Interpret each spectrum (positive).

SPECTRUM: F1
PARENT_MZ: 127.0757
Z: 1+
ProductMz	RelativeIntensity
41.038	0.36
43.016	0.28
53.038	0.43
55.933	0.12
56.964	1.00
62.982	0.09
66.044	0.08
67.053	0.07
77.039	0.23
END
Ion formula C7H11O2+; adduct and structure open. RT = 171 s

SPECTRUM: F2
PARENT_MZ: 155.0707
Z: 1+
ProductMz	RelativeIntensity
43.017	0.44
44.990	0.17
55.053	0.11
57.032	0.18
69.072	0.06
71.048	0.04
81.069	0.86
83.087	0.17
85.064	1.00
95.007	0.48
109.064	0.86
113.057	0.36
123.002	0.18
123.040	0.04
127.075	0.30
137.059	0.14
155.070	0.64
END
Ion formula C8H11O3+; adduct and structure open. This scan alone may not settle the call. RT = 172 s.
Assigned peaks: m/z 155.070 C8H11O3+ (precursor); m/z 137.059 C8H9O2+; m/z 127.075 C7H11O2+; m/z 109.064 C7H9O+; m/z 85.064 C5H9O+; m/z 81.069 C6H9+

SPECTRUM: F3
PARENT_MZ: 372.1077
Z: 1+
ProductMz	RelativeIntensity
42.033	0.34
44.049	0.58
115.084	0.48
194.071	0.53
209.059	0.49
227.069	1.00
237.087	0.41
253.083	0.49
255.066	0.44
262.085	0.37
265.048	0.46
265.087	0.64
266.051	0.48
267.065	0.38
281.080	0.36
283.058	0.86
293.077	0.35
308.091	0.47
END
Best ion formula, uncertain: C19H18NO7+. RT = 173 s.
Assigned peaks: m/z 308.091 C18H14NO4+; m/z 283.058 C16H11O5+; m/z 281.080 C17H13O4+; m/z 267.065 C16H11O4+; m/z 265.048 C16H9O4+; m/z 262.085 C17H12NO2+; m/z 255.066 C15H11O4+; m/z 227.069 C14H11O3+; m/z 209.059 C14H9O2+; m/z 194.071 C14H10O+•; m/z 44.049 C2H6N+; m/z 42.033 C2H4N+
Structure candidates for C19H17NO7 [M+H]+, most likely first: 0.10 Incyclinide, NC(=O)C1=C(O)C2(O)C(=O)C3=C(O)c4c(O)cccc4CC3CC2CC1=O; 0.06 NC(=O)C1C(=O)CC2CC3Cc4cccc(O)c4C(=O)C3C(=O)C2(O)C1=O; 0.05 CNCC(=O)OC12COC3=C(O)C(=O)C=CC3=C1c1cc(O)c(O)cc1C2; 0.79 something else

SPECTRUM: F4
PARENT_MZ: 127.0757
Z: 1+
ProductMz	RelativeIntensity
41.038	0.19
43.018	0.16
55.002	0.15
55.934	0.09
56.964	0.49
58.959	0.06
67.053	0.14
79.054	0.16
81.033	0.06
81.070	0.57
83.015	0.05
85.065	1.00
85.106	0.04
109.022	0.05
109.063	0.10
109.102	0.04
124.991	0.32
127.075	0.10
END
Ion C7H11O2+, likely [M+H]+ of C7H10O2; structure open. This scan alone may not settle the call. RT = 173 s.
Assigned peaks: m/z 127.075 C7H11O2+ (precursor); m/z 85.065 C5H9O+; m/z 81.070 C6H9+; m/z 81.033 C5H5O+; m/z 79.054 C6H7+; m/z 67.053 C5H7+; m/z 43.018 C2H3O+; m/z 41.038 C3H5+

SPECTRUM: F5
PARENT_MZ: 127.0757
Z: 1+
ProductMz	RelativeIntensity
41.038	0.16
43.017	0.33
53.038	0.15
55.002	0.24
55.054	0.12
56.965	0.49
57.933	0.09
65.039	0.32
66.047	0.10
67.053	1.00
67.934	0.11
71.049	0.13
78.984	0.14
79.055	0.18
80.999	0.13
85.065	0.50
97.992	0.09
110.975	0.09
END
Ion C7H11O2+, likely [M+H]+ of C7H10O2; structure open. RT = 173 s.
Assigned peaks: m/z 85.065 C5H9O+; m/z 79.055 C6H7+; m/z 71.049 C4H7O+; m/z 67.053 C5H7+; m/z 65.039 C5H5+; m/z 55.054 C4H7+; m/z 53.038 C4H5+; m/z 43.017 C2H3O+; m/z 41.038 C3H5+

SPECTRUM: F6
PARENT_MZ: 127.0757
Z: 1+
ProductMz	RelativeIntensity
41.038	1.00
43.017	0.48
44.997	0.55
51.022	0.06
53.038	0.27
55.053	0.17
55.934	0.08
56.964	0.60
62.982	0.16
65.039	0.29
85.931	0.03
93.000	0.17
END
Ion C7H11O2+, likely [M+H]+ of C7H10O2; structure open. RT = 173 s.
Assigned peaks: m/z 65.039 C5H5+; m/z 55.053 C4H7+; m/z 53.038 C4H5+; m/z 44.997 CHO2+; m/z 43.017 C2H3O+; m/z 41.038 C3H5+

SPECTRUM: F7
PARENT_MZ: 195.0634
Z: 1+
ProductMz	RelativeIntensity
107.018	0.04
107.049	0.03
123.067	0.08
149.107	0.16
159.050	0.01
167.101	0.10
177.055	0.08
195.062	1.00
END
Ion formula C8H12NaO4+; adduct and structure open. Another ion of the same compound would help confirm this. RT = 174 s

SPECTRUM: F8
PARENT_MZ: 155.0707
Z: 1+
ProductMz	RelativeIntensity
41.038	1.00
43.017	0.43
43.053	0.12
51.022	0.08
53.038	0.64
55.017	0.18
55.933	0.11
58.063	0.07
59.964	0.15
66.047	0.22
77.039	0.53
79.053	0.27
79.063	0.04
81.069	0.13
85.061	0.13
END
Ion C8H11O3+, likely [M+H]+ of C8H10O3; structure open. RT = 175 s.
Assigned peaks: m/z 81.069 C6H9+; m/z 79.053 C6H7+; m/z 77.039 C6H5+; m/z 55.017 C3H3O+; m/z 53.038 C4H5+; m/z 51.022 C4H3+; m/z 43.017 C2H3O+; m/z 41.038 C3H5+

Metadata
Organism or sample type: Penicillium atrosanguineum
Mass spectrometer: 6545 Q-TOF LC/MS
Preparation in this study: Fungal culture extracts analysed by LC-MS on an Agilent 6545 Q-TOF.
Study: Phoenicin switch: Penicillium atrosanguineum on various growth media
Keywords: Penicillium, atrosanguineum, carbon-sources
